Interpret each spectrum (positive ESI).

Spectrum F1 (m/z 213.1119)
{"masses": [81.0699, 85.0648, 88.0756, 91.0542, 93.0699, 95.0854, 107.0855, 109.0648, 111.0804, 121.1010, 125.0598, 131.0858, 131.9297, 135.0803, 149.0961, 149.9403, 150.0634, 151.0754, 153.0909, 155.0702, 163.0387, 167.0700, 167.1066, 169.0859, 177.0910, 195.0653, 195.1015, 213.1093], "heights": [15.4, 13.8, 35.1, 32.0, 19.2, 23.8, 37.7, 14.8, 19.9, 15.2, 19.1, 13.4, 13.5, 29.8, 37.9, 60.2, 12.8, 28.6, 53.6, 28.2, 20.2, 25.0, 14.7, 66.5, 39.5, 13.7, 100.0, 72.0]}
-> Losses from the precursor: H2O to 195.1015, 2 H2O to 177.0910, C2H4O2 to 153.0909, CH2O2 + H2O to 149.0961. Small ions: 169.0859 C9H13O3+, 167.1066 C10H15O2+, 155.0702 C8H11O3+, 153.0909 C9H13O2+, 151.0754 C9H11O2+, 149.0961 C10H13O+, 135.0803 C9H11O+, 125.0598 C7H9O2+, 121.1010 C9H13+, 111.0804 C7H11O+, 109.0648 C7H9O+, 107.0855 C8H11+, 95.0854 C7H11+, 93.0699 C7H9+, 91.0542 C7H7+, 88.0756 C4H10NO+, 85.0648 C5H9O+, 81.0699 C6H9+. No confident formula. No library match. Observed at 71 s.

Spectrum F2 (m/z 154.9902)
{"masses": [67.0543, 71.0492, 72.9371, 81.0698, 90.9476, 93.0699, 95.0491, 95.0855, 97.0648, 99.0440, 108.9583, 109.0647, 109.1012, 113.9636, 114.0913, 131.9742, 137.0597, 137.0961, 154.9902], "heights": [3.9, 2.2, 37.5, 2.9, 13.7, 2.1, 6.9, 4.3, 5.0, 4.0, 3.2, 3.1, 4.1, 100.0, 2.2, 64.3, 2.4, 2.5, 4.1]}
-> Likely inorganic or metal-containing ion. Observed at 77 s.

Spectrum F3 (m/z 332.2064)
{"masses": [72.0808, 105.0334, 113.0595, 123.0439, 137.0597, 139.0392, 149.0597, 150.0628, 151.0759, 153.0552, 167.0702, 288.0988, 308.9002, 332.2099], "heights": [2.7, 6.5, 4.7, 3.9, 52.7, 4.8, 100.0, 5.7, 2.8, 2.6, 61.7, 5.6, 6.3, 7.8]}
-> C16H30NO6+; most likely C16H26O6 as [M+NH4]+. No structure assigned. A better scan would help confirm this. Observed at 67 s.
Annotated peaks: 332.2099: C16H30NO6+ (precursor); 167.0702: C9H11O3+ (loss of C7H19NO3); 149.0597: C9H9O2+ (loss of C7H21NO4); 139.0392: C7H7O3+ (loss of C9H23NO3); 137.0597: C8H9O2+ (loss of C8H21NO4); 113.0595: C6H9O2+; 105.0334: C7H5O+

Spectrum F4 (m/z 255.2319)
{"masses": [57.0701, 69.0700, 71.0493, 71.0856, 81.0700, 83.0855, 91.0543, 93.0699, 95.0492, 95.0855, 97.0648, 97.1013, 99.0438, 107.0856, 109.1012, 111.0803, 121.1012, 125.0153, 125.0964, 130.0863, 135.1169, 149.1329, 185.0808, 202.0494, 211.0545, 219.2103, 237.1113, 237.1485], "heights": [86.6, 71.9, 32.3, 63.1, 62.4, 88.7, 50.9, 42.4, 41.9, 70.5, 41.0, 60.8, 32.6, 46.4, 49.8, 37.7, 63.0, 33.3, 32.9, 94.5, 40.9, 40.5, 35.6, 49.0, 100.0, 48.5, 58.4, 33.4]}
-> The ion is C16H31O2+. Observed at 74 s.
Annotated peaks: 219.2103: C16H27+ (loss of 2 H2O); 135.1169: C10H15+ (loss of C6H16O2); 121.1012: C9H13+ (loss of C7H18O2); 111.0803: C7H11O+ (loss of C9H20O); 109.1012: C8H13+ (loss of C8H18O2); 107.0856: C8H11+ (loss of C8H20O2); 99.0438: C5H7O2+ (loss of C11H24); 97.1013: C7H13+ (loss of C9H18O2); 97.0648: C6H9O+ (loss of C10H22O); 95.0855: C7H11+ (loss of C9H20O2); 95.0492: C6H7O+ (loss of C10H24O); 93.0699: C7H9+ (loss of C9H22O2); 91.0543: C7H7+ (loss of C9H24O2); 83.0855: C6H11+ (loss of C10H20O2); 81.0700: C6H9+ (loss of C10H22O2); 71.0856: C5H11+ (loss of C11H20O2); 71.0493: C4H7O+ (loss of C12H24O); 69.0700: C5H9+ (loss of C11H22O2); 57.0701: C4H9+ (loss of C12H22O2)

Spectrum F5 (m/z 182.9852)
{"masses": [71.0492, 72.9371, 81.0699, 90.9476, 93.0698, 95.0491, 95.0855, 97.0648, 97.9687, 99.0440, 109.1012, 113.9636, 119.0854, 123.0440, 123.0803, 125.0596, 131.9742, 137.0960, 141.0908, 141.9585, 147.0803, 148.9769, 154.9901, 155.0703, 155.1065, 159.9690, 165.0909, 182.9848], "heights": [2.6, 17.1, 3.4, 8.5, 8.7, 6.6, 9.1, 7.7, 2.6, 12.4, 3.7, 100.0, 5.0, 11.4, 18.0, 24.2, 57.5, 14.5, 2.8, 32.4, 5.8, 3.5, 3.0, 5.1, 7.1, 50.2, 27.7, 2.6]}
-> Likely iron adduct ion: FeC5H7N2O2+. A better scan would help confirm this. Observed at 68 s.

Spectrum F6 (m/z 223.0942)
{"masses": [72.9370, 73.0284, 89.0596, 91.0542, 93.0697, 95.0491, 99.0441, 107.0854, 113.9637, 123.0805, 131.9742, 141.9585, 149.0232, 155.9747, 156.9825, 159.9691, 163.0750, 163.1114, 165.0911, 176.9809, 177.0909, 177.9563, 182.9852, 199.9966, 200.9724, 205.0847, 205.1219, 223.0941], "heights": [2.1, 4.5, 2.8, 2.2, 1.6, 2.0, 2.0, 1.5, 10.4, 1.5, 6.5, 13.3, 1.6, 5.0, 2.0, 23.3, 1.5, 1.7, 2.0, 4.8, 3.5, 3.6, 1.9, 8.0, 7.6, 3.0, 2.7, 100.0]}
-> Tentative composition C10H16NaO4+. This spectrum alone may not be enough to confirm it. Observed at 77 s.

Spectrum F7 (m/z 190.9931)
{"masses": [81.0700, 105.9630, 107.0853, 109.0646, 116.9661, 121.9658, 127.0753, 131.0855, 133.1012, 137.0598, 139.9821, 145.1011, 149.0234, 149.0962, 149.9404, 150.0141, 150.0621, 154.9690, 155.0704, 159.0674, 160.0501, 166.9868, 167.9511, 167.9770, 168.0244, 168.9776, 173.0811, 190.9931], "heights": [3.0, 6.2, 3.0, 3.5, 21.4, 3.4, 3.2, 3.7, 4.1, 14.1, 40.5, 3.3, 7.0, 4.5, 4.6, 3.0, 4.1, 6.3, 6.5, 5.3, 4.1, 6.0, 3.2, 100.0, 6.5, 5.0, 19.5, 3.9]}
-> Likely inorganic or metal-containing ion. A better scan would help confirm this. Observed at 69 s.

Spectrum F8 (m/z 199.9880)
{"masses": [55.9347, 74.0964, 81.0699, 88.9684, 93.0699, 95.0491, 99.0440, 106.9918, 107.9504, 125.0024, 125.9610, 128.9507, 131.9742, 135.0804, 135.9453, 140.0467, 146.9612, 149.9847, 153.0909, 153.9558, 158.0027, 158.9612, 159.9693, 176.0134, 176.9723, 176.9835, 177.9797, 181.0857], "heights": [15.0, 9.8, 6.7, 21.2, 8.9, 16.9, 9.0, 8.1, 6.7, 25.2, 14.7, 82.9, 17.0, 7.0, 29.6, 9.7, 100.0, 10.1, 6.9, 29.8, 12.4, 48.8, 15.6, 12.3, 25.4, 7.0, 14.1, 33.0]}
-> Likely inorganic or metal-containing ion. Observed at 70 s.

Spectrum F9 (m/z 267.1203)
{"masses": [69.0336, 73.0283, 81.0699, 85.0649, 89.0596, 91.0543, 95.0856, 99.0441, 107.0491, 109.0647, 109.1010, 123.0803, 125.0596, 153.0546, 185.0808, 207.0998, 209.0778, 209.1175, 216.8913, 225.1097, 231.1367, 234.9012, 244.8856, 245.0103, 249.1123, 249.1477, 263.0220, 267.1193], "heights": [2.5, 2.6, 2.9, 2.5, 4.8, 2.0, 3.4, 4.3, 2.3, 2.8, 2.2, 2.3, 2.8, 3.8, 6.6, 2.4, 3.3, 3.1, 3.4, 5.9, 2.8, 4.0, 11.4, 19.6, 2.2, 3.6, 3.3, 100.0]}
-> C12H20NaO5+; most likely C12H20O5 as [M+Na]+. No structure assigned. Observed at 70 s.
Annotated peaks: 267.1193: C12H20NaO5+ (precursor); 225.1097: C10H18NaO4+ (loss of C2H2O); 209.1175: C12H17O3+ (loss of H3NaO2); 209.0778: C9H14NaO4+ (loss of C3H6O); 207.0998: C10H16NaO3+ (loss of C2H4O2); 185.0808: C9H13O4+ (loss of C3H7NaO); 153.0546: C8H9O3+ (loss of C4H11NaO2); 125.0596: C7H9O2+ (loss of C5H11NaO3); 123.0803: C8H11O+ (loss of C4H9NaO4); 109.1010: C8H13+ (loss of C4H7NaO5); 109.0647: C7H9O+ (loss of C5H11NaO4); 107.0491: C7H7O+ (loss of C5H13NaO4); 99.0441: C5H7O2+ (loss of C7H13NaO3); 95.0856: C7H11+ (loss of C5H9NaO5); 91.0543: C7H7+ (loss of C5H13NaO5); 89.0596: C4H9O2+ (loss of C8H11NaO3); 85.0649: C5H9O+ (loss of C7H11NaO4); 81.0699: C6H9+ (loss of C6H11NaO5); 73.0283: C3H5O2+ (loss of C9H15NaO3); 69.0336: C4H5O+ (loss of C8H15NaO4)

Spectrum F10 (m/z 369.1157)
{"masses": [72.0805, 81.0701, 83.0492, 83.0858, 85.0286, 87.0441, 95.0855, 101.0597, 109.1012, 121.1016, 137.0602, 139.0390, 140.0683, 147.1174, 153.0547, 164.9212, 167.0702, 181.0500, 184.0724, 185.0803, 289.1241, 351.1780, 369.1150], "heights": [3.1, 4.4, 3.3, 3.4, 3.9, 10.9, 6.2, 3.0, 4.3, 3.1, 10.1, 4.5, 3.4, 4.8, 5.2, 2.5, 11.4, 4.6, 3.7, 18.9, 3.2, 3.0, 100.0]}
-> Tentative composition C15H22NaO9+. Observed at 76 s.
Annotated peaks: 369.1150: C15H22NaO9+ (precursor); 185.0803: C9H13O4+ (loss of C6H9NaO5); 184.0724: C9H12O4+•; 181.0500: C9H9O4+ (loss of C6H13NaO5); 167.0702: C9H11O3+; 153.0547: C8H9O3+; 147.1174: C11H15+; 139.0390: C7H7O3+; 137.0602: C8H9O2+; 121.1016: C9H13+; 109.1012: C8H13+; 101.0597: C5H9O2+; 95.0855: C7H11+; 87.0441: C4H7O2+; 85.0286: C4H5O2+; 83.0858: C6H11+; 83.0492: C5H7O+; 81.0701: C6H9+

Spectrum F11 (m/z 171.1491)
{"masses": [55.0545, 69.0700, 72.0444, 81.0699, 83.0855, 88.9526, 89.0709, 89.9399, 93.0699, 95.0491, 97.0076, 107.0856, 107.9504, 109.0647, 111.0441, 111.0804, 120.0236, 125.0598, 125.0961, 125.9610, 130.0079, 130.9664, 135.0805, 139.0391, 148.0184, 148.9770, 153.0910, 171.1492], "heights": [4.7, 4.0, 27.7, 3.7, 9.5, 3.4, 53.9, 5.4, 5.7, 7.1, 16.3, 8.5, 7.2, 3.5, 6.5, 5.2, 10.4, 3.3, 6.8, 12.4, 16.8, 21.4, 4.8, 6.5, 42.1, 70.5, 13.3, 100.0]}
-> The ion is C9H19N2O+. A better scan would help confirm this. Some main peaks are unassigned, so the spectrum may be mixed. Observed at 74 s.

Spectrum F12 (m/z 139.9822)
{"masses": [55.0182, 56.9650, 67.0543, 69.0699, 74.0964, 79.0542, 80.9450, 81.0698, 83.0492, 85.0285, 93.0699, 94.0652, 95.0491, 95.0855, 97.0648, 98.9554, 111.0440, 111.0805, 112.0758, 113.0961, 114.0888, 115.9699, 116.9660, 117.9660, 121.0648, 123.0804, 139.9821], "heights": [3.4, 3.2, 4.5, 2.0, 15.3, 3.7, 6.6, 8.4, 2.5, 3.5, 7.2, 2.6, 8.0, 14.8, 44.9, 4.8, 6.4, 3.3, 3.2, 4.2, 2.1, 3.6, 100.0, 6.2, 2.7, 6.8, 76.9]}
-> No confident formula. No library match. Observed at 68 s.

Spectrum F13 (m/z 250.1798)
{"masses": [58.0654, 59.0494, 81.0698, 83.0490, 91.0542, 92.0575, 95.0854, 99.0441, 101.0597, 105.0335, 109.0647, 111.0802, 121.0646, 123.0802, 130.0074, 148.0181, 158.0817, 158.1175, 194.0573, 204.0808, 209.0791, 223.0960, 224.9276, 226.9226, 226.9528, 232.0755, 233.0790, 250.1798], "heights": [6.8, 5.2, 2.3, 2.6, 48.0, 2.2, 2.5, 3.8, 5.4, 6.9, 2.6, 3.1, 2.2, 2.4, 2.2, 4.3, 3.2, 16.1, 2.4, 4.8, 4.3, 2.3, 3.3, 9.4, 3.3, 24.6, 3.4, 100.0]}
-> C15H24NO2+; most likely C15H24NO2 as [M]+. No structure assigned. Observed at 65 s.
Annotated peaks: 250.1798: C15H24NO2+ (precursor); 158.1175: C8H16NO2+ (loss of C7H8); 123.0802: C8H11O+ (loss of C7H13NO); 121.0646: C8H9O+ (loss of C7H15NO); 111.0802: C7H11O+ (loss of C8H13NO); 109.0647: C7H9O+ (loss of C8H15NO); 105.0335: C7H5O+ (loss of C8H19NO); 101.0597: C5H9O2+ (loss of C10H15N); 99.0441: C5H7O2+ (loss of C10H17N); 95.0854: C7H11+ (loss of C8H13NO2); 91.0542: C7H7+ (loss of C8H17NO2); 83.0490: C5H7O+ (loss of C10H17NO); 81.0698: C6H9+ (loss of C9H15NO2); 59.0494: C3H7O+ (loss of C12H17NO); 58.0654: C3H8N+ (loss of C12H16O2)
Possible structures for C15H24NO2 [M]+ (probability): C[N+](C)(CCCCCC(=O)O)Cc1ccccc1 (in silico), p=0.18; none of these, p=0.82

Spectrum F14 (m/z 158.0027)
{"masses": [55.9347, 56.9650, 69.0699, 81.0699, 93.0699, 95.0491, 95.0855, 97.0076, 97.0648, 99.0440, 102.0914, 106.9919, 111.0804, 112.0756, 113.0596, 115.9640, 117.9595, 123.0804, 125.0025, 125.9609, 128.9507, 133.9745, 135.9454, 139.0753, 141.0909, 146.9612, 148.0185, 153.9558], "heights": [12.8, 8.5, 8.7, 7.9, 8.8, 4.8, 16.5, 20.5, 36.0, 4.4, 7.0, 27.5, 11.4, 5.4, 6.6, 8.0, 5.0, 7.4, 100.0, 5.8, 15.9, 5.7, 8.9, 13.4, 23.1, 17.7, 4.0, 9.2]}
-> No confident formula. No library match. Observed at 71 s.

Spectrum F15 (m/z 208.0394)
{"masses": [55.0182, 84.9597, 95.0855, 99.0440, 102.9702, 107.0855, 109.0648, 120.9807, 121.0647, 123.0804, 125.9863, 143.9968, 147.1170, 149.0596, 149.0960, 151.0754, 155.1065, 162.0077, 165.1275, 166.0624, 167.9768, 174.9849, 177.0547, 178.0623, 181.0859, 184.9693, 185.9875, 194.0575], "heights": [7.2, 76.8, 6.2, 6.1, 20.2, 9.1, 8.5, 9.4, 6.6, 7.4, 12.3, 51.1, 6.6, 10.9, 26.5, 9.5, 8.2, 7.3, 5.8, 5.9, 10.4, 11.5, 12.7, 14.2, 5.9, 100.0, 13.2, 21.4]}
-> Small ions: 55.0182 C3H3O+. No confident formula. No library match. Observed at 70 s.

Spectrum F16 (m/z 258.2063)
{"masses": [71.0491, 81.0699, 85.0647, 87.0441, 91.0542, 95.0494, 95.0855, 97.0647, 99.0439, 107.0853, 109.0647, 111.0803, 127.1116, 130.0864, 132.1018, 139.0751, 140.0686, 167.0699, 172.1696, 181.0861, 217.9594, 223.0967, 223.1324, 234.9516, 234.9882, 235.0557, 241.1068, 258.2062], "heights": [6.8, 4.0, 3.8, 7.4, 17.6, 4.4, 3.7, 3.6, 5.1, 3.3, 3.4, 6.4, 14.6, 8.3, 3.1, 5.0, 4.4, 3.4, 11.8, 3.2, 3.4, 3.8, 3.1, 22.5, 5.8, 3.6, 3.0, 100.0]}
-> Tentative composition C14H28NO3+. This spectrum alone may not be enough to confirm it. Observed at 65 s.
Annotated peaks: 258.2062: C14H28NO3+ (precursor); 172.1696: C10H22NO+ (loss of C4H6O2); 139.0751: C8H11O2+ (loss of C6H17NO); 132.1018: C6H14NO2+ (loss of C8H14O); 130.0864: C6H12NO2+ (loss of C8H16O); 127.1116: C8H15O+ (loss of C6H13NO2); 111.0803: C7H11O+ (loss of C7H17NO2); 109.0647: C7H9O+ (loss of C7H19NO2); 107.0853: C8H11+ (loss of C6H17NO3); 99.0439: C5H7O2+ (loss of C9H21NO); 97.0647: C6H9O+ (loss of C8H19NO2); 95.0855: C7H11+ (loss of C7H17NO3); 95.0494: C6H7O+ (loss of C8H21NO2); 91.0542: C7H7+ (loss of C7H21NO3); 87.0441: C4H7O2+ (loss of C10H21NO); 85.0647: C5H9O+ (loss of C9H19NO2); 81.0699: C6H9+ (loss of C8H19NO3); 71.0491: C4H7O+ (loss of C10H21NO2)
Possible structures for C14H28NO3 [M]+ (probability): CC(=O)CCCCCCC(=O)OCC[N+](C)(C)C (in silico), p=0.08; C[N+](C)(C)CCOC(=O)CCCCCCCC=O (in silico), p=0.03; none of these, p=0.89

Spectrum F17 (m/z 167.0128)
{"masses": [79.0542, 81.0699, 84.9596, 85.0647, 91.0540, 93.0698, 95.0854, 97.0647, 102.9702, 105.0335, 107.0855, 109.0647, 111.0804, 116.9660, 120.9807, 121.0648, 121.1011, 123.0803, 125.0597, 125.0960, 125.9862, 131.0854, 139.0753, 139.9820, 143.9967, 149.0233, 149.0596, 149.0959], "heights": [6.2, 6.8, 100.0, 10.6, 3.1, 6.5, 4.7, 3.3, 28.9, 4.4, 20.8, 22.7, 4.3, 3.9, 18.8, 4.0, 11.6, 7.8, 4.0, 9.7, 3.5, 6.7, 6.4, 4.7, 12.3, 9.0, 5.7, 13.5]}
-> Likely inorganic or metal-containing ion. A better scan would help confirm this. Observed at 77 s.

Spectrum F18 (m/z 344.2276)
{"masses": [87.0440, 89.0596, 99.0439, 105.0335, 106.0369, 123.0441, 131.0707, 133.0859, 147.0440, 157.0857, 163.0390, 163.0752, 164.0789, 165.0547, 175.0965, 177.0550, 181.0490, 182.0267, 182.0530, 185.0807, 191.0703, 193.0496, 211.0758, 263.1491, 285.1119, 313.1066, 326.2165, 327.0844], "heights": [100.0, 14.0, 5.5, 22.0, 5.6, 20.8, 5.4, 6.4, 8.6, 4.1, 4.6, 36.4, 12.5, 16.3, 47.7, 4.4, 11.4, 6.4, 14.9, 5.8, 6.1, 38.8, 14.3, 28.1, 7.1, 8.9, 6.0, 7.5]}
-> [M+NH4]+ of C14H30O8, probably heptaethylene glycol, OCCOCCOCCOCCOCCOCCOCCO. Observed at 72 s.
Annotated peaks: 326.2165: C14H32NO7+ (loss of H2O); 263.1491: C12H23O6+ (loss of C2H11NO2); 185.0807: C9H13O4+ (loss of C5H21NO4); 175.0965: C8H15O4+ (loss of C6H19NO4); 165.0547: C9H9O3+ (loss of C5H25NO5); 163.0752: C10H11O2+ (loss of C4H23NO6); 157.0857: C8H13O3+ (loss of C6H21NO5); 147.0440: C9H7O2+ (loss of C5H27NO6); 133.0859: C6H13O3+; 131.0707: C6H11O3+; 123.0441: C7H7O2+; 105.0335: C7H5O+; 99.0439: C5H7O2+; 89.0596: C4H9O2+; 87.0440: C4H7O2+
Possible structures for C14H30O8 [M+NH4]+ (probability): heptaethylene glycol, OCCOCCOCCOCCOCCOCCOCCO, p=0.76; none of these, p=0.24

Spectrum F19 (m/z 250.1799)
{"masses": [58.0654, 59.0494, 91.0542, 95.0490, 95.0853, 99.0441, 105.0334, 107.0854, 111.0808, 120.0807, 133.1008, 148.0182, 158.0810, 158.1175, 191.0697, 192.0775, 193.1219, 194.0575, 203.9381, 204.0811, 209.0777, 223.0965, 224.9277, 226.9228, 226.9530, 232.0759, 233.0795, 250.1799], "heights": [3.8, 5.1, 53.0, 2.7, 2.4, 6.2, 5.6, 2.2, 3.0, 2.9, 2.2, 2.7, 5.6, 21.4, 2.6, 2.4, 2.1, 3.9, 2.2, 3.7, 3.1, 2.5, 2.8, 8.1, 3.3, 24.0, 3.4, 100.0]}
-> C15H24NO2+; most likely C15H24NO2 as [M]+. No structure assigned. Observed at 76 s.
Annotated peaks: 250.1799: C15H24NO2+ (precursor); 193.1219: C12H17O2+ (loss of C3H7N); 158.1175: C8H16NO2+ (loss of C7H8); 133.1008: C10H13+ (loss of C5H11NO2); 120.0807: C8H10N+ (loss of C7H14O2); 111.0808: C7H11O+ (loss of C8H13NO); 107.0854: C8H11+ (loss of C7H13NO2); 105.0334: C7H5O+ (loss of C8H19NO); 99.0441: C5H7O2+ (loss of C10H17N); 95.0853: C7H11+ (loss of C8H13NO2); 95.0490: C6H7O+ (loss of C9H17NO); 91.0542: C7H7+ (loss of C8H17NO2); 59.0494: C3H7O+ (loss of C12H17NO); 58.0654: C3H8N+ (loss of C12H16O2)
Possible structures for C15H24NO2 [M]+ (probability): C[N+](C)(CCCCCC(=O)O)Cc1ccccc1 (in silico), p=0.18; none of these, p=0.82

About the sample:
Source given for the study: built environment
Acquired on: Q Exactive
Surface location: building_door_handle
Method: C18 positive ESI Q Exactive Plus
Extract: 50% ethanol
Setting: office building
Material: metal surface swab
Dataset: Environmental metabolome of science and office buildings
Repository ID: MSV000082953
